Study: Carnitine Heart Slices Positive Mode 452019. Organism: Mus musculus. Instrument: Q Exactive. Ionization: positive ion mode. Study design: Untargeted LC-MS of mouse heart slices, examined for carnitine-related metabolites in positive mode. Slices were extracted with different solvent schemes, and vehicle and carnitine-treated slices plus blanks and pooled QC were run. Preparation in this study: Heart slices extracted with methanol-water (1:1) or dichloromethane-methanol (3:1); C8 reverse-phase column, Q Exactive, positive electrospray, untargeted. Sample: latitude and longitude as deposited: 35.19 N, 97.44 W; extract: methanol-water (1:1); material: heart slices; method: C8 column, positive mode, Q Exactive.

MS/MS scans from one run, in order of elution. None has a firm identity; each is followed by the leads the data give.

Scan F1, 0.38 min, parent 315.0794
- ++++, 70-100%: 315.0792 [C10H16N2NaO8+ precursor]
- +++, 30-70%: 169.9857
- ++, 10-30%: 70.0657 [C4H8N+], 196.8683, 236.9408, 254.9517
- +, 0-10%: 84.0813 [C5H10N+], 136.0619, 156.9747 [C3H2NaO6+], 180.9055, 182.0419, 184.0123, 184.0732 [C9H12O4+•], 218.9307
-> [M+Na]+ of C10H16N2O8; best candidate, uncertain: EDTA, O=C(O)CN(CCN(CC(=O)O)CC(=O)O)CC(=O)O. A better scan would help confirm this.
Ranked candidates for C10H16N2O8 [M+Na]+: EDTA, O=C(O)CN(CCN(CC(=O)O)CC(=O)O)CC(=O)O, p=66% | other, p=34%

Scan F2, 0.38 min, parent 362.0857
- ++++, 70-100%: 136.0618
- ++, 10-30%: 97.0288 [C5H5O2+], 152.0566, 263.9784
- +, 0-10%: 81.0340 [C5H5O+], 84.0813 [C5H10N+], 85.0289 [C4H5O2+], 86.0970 [C5H12N+], 112.0508 [C4H6N3O+], 166.0018, 169.9857 [C2H5NO6P+], 184.0127, 245.9679, 362.0851 [C11H17N5O7P+ precursor]
-> C11H17N5O7P+; most likely C11H16N5O7P as [M+H]+. No structure assigned.
Ranked candidates for C11H16N5O7P [M+H]+: COP(=O)(O)OCC1OC(n2cnc3c(N)ncnc32)C(O)C1O, p=30% | COP(=O)(O)OC1C(CO)OC(n2cnc3c(N)ncnc32)C1O, p=4% | other, p=66%

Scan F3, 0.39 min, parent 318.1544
- ++++, 70-100%: 85.0289 [C4H5O2+], 300.1436 [C14H22NO6+ (loss of H2O)]
- +++, 30-70%: 111.0443 [C6H7O2+], 137.0457 [C4H9O5+], 169.9857, 236.9408
- ++, 10-30%: 60.0815 [C3H10N+], 83.0497 [C5H7O+], 84.0448 [C4H6NO+], 182.0810 [C9H12NO3+], 196.8658, 254.9512, 301.1471, 318.1543 [C14H24NO7+ precursor]
-> Tentatively the lipid CAR 7:2;O3 (C14H23NO7, [M+H]+).
